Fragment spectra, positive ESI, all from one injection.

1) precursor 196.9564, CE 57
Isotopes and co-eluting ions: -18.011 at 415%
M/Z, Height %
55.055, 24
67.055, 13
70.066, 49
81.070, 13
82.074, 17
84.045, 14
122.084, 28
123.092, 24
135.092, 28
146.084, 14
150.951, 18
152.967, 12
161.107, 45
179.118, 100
Losses from the precursor: CO2 to 152.967, CH2O2 to 150.951. No confident formula. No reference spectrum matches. It comes off at 0.6 min.

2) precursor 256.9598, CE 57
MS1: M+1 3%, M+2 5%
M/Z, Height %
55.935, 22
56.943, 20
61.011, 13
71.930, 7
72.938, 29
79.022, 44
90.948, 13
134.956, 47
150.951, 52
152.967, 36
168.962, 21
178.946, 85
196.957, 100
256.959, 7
Likely inorganic or metal-containing ion. Estimated probability 0.80. It comes off at 0.6 min.

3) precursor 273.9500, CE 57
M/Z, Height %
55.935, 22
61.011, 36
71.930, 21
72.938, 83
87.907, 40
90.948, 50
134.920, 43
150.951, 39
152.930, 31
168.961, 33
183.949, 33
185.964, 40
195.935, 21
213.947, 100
Likely inorganic or metal-containing ion. Estimated probability 0.80. It comes off at 0.7 min.

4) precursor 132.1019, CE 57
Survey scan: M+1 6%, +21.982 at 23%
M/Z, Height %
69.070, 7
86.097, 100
Tentatively Isoleucine, CCC(C)C(N)C(=O)O or a related isomer (C6H13NO2, [M+H]+). Likely class: Carboxylic acids and derivatives. Estimated probability 0.53. It comes off at 0.7 min.
Chance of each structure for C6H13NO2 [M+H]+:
  Isoleucine, CCC(C)C(N)C(=O)O: 53%
  Leucine, CC(C)CC(N)C(=O)O: 9%
  Norleucine, CCCCC(N)C(=O)O: 3%
  none of these: 35%
Assigned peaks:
  69.070: C5H9+ (CH5NO2 lost)
  86.097: C5H12N+ (CH2O2 lost)

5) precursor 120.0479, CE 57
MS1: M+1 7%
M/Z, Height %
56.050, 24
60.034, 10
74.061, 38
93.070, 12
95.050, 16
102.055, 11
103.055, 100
The ion is C4H10NOS+. This ion alone may not settle the call. It comes off at 0.7 min.

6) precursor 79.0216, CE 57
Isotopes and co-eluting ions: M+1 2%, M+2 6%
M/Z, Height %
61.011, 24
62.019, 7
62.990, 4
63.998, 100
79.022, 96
Dimethyl sulfoxide, C[S+](C)[O-]; C2H6OS, [M+H]+. No standard was run. Estimated probability 0.90. It comes off at 0.7 min.
Chance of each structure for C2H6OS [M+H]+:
  Dimethyl sulfoxide, C[S+](C)[O-]: 90%
  none of these: 10%
Assigned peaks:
  61.011: C2H5S+ (H2O lost)
  79.022: C2H7OS+ precursor

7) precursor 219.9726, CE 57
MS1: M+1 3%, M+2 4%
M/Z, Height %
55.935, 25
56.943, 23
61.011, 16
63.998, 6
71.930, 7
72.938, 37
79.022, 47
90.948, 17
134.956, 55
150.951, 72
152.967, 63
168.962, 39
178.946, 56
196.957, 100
Likely inorganic or metal-containing ion. Estimated probability 0.80. It comes off at 0.7 min.

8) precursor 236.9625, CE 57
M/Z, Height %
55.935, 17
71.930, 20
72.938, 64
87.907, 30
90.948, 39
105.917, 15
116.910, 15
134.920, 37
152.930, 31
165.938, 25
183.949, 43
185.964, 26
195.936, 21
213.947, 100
Likely inorganic or metal-containing ion. Estimated probability 0.80. It comes off at 0.7 min.

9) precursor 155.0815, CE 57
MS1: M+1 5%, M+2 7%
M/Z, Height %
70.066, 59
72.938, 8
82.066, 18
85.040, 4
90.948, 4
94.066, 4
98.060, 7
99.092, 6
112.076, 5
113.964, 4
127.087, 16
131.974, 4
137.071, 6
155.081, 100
[M+H]+ of C7H10N2O2; probably Cyclo-prolylglycine, O=C1NCC(=O)N2CCCC12 or a near isomer. Estimated probability 0.79. It comes off at 0.7 min.
Chance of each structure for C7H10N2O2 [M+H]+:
  Cyclo-prolylglycine, O=C1NCC(=O)N2CCCC12: 79%
  none of these: 21%
Assigned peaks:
  70.066: C4H8N+ (C3H3NO2 lost)
  82.066: C5H8N+ (C2H3NO2 lost)
  85.040: C3H5N2O+ (C4H6O lost)
  94.066: C6H8N+ (CH3NO2 lost)
  98.060: C5H8NO+ (C2H3NO lost)
  99.092: C5H11N2+ (C2O2 lost)
  112.076: C6H10NO+ (HNCO lost)
  127.087: C6H11N2O+ (CO lost)
  137.071: C7H9N2O+ (H2O lost)
  155.081: C7H11N2O2+ precursor

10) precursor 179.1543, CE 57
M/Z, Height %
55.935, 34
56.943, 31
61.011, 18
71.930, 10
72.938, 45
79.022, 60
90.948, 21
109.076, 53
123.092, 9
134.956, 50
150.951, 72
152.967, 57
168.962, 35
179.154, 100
Ion formula probably C11H19N2+. Much of the strong signal is not assigned to this ion. The spectrum may be mixed. It comes off at 0.7 min.

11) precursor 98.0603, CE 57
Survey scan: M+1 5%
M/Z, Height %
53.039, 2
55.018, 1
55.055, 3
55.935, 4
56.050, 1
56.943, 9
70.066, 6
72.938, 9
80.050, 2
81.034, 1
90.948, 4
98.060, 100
The ion is C5H8NO+. Possibly formed in the source. It comes off at 0.7 min.

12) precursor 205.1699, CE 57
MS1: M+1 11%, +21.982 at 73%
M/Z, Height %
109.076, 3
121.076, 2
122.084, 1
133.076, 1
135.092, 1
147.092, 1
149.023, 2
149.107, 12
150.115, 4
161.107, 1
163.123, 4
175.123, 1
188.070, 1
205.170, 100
C13H21N2+; most likely C13H20N2 as [M+H]+. No structure assigned. Estimated probability 0.85. It comes off at 0.8 min.
Assigned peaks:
  109.076: C6H9N2+ (C7H12 lost)
  121.076: C7H9N2+ (C6H12 lost)
  133.076: C8H9N2+ (C5H12 lost)
  135.092: C8H11N2+ (C5H10 lost)
  147.092: C9H11N2+ (C4H10 lost)
  149.107: C9H13N2+ (C4H8 lost)
  150.115: C9H14N2+•
  161.107: C10H13N2+ (C3H8 lost)
  163.123: C10H15N2+ (C3H6 lost)
  175.123: C11H15N2+ (C2H6 lost)
  205.170: C13H21N2+ precursor

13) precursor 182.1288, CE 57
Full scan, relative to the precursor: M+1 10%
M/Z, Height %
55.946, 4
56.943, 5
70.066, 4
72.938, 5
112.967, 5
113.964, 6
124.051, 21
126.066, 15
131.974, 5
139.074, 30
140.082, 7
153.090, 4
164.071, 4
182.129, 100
C9H16N3O+; most likely C9H15N3O as [M+H]+. No structure assigned. Estimated probability 0.86. It comes off at 0.8 min.
Assigned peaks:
  70.066: C4H8N+ (C5H8N2O lost)
  124.051: C5H6N3O+ (C4H10 lost)
  126.066: C5H8N3O+ (C4H8 lost)
  139.074: C6H9N3O+•
  140.082: C6H10N3O+ (C3H6 lost)
  153.090: C7H11N3O+•
  182.129: C9H16N3O+ precursor

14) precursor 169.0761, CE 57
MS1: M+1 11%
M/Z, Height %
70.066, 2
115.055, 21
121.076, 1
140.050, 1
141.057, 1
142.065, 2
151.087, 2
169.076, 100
Tentatively Norharman, c1ccc2c(c1)[nH]c1cnccc12 or a related isomer (C11H8N2, [M+H]+). Likely class: Indoles and derivatives. Estimated probability 0.54. It comes off at 0.8 min.
Chance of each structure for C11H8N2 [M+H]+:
  Norharman, c1ccc2c(c1)[nH]c1cnccc12: 38%
  5-Carboline, c1ccc2c(c1)[nH]c1ccncc12: 4%
  none of these: 58%
Assigned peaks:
  115.055: C9H7+ (C2H2N2 lost)
  142.065: C10H8N+ (HCN lost)
  169.076: C11H9N2+ precursor

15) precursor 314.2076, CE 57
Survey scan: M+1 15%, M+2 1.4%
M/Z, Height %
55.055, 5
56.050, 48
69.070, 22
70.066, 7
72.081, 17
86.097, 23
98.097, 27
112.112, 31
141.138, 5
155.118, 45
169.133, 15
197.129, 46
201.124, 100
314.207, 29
C15H28N3O4+; most likely C15H27N3O4 as [M+H]+. No structure assigned. Likely class: Carboxylic acids and derivatives. Estimated probability 0.79. It comes off at 0.8 min.
Assigned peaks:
  55.055: C4H7+
  56.050: C3H6N+
  69.070: C5H9+
  70.066: C4H8N+
  72.081: C4H10N+
  86.097: C5H12N+
  98.097: C6H12N+
  112.112: C7H14N+
  141.138: C8H17N2+ (C7H11NO4 lost)
  155.118: C8H15N2O+ (C7H13NO3 lost)
  169.133: C9H17N2O+ (C6H11NO3 lost)
  197.129: C10H17N2O2+ (C5H11NO2 lost)
  201.124: C9H17N2O3+ (C6H11NO lost)
  314.207: C15H28N3O4+ precursor

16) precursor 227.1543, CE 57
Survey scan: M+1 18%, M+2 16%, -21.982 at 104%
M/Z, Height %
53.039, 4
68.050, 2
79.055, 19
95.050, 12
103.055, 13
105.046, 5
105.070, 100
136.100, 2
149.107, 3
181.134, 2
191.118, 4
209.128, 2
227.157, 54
Low-mass fragments fit 105.070 C8H9+, 103.055 C8H7+, 79.055 C6H7+. No confident formula. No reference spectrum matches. It comes off at 0.8 min.

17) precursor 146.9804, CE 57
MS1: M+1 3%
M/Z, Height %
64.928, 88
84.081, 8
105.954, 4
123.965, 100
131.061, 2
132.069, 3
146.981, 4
Likely inorganic or metal-containing ion. Estimated probability 0.80. It comes off at 0.8 min.

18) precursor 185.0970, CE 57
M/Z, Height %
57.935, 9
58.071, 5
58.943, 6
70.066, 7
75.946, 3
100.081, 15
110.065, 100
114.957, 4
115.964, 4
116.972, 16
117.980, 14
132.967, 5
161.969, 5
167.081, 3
Losses from the precursor: C2H5NO2 to 110.065. No confident formula. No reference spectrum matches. The spectrum may be mixed. It comes off at 0.8 min.

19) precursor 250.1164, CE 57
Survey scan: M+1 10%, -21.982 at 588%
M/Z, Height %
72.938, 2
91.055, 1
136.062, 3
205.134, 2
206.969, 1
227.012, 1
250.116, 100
The ion is C10H17N3NaO3+. This ion alone may not settle the call. It comes off at 0.8 min.

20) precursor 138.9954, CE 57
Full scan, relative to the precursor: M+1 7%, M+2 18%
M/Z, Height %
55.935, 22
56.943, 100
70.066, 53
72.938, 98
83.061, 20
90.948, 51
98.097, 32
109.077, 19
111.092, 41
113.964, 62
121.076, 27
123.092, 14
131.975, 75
Likely inorganic or metal-containing ion. Estimated probability 0.80. It comes off at 0.8 min.

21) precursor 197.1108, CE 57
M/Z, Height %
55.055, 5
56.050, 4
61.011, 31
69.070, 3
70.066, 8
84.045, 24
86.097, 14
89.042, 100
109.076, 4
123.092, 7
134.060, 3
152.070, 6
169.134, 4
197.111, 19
Ion formula probably C10H17N2S+. Estimated probability 0.59. The spectrum may be mixed. It comes off at 0.9 min.
Assigned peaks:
  55.055: C4H7+ (C6H10N2S lost)
  61.011: C2H5S+ (C8H12N2 lost)
  70.066: C4H8N+ (C6H9NS lost)
  86.097: C5H12N+ (C5H5NS lost)
  89.042: C4H9S+ (C6H8N2 lost)
  123.092: C7H11N2+ (C3H6S lost)
  197.111: C10H17N2S+ precursor

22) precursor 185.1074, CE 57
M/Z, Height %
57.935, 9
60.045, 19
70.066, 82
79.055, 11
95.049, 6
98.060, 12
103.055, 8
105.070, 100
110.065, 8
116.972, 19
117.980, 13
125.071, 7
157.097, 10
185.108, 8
Tentatively 1-[(3-methylphenyl)methyl]pyrazin-1-ium, Cc1cccc(C[n+]2ccncc2)c1 or a related isomer (C12H13N2, [M]+). Estimated probability 0.52. The spectrum may be mixed. It comes off at 0.9 min.
Chance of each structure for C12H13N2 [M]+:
  1-[(3-methylphenyl)methyl]pyrazin-1-ium, Cc1cccc(C[n+]2ccncc2)c1: 43%
  1-[(4-methylphenyl)methyl]pyrazin-1-ium, Cc1ccc(C[n+]2ccncc2)cc1: 14%
  1-[(2-methylphenyl)methyl]pyrazin-1-ium, Cc1ccccc1C[n+]1ccncc1: 7%
  1-(2-phenylethyl)pyrazin-1-ium, c1ccc(CC[n+]2ccncc2)cc1: 4%
  none of these: 32%
Assigned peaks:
  70.066: C4H8N+ (C8H5N lost)
  79.055: C6H7+ (C6H6N2 lost)
  103.055: C8H7+ (C4H6N2 lost)
  105.070: C8H9+ (C4H4N2 lost)
  185.108: C12H13N2+ precursor

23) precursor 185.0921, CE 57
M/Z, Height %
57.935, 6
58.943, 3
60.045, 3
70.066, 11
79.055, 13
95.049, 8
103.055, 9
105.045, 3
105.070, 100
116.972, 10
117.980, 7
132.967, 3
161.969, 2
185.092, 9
The ion is C8H13N2O3+. The spectrum may be mixed. It comes off at 0.9 min.

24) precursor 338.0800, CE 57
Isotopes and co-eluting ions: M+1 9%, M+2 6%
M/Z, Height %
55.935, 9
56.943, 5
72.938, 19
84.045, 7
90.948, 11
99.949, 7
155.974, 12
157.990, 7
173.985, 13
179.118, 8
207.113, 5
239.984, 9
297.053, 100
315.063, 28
Reads as iron adduct ion (FeC13H20N3O4+). Estimated probability 0.61. It comes off at 0.9 min.

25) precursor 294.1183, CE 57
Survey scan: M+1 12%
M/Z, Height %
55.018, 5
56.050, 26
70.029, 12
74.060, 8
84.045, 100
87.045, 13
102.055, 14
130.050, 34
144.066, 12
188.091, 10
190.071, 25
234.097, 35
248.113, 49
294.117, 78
Losses from the precursor: CH2O2 to 248.113, C2H4O2 to 234.097. Low-mass fragments fit 144.066 C6H10NO3+, 130.050 C5H8NO3+, 102.055 C4H8NO2+, 87.045 C4H7O2+, 84.045 C4H6NO+, 74.060 C3H8NO+, 70.029 C3H4NO+, 55.018 C3H3O+. Commonly read as 84.045 (glutamate or glutamine fragment), though other structures fit. No confident formula. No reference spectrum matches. It comes off at 0.9 min.

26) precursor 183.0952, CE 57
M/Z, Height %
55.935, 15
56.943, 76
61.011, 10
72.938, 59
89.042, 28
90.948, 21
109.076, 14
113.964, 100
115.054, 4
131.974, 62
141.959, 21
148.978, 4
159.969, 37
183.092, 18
Likely inorganic or metal-containing ion. Estimated probability 0.80. The spectrum may be mixed. It comes off at 0.9 min.

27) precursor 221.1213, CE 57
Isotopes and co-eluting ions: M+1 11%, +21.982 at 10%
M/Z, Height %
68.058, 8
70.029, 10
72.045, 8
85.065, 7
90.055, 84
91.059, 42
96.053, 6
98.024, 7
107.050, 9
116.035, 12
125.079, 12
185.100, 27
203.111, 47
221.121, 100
The ion is C9H18NO5+. The selected precursor is its M+1 isotope peak. It comes off at 0.9 min.

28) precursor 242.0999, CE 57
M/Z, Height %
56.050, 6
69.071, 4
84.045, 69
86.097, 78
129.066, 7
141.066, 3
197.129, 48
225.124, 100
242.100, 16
The ion is C9H17NNaO5+. This ion alone may not settle the call. The spectrum may be mixed. It comes off at 0.9 min.

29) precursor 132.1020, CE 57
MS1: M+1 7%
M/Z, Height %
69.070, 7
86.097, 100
The ion is C6H14NO2+. Likely class: Carboxylic acids and derivatives. Possibly formed in the source. Estimated probability 1.00. It comes off at 1.0 min.
Assigned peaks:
  69.070: C5H9+ (CH5NO2 lost)
  86.097: C5H12N+ (CH2O2 lost)

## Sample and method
Acquired on: Thermo Q Exactive HF hybrid Orbitrap
This injection: material: bacterial growth medium; medium: Brain Heart Infusion; dose: 20 µM; treatment: PicrotinPicrotoxinin; run type: medium control; chromatography: HILIC; ACQUITY UPLC BEH Amide (150 x 2.1mm,1.7um)
Project: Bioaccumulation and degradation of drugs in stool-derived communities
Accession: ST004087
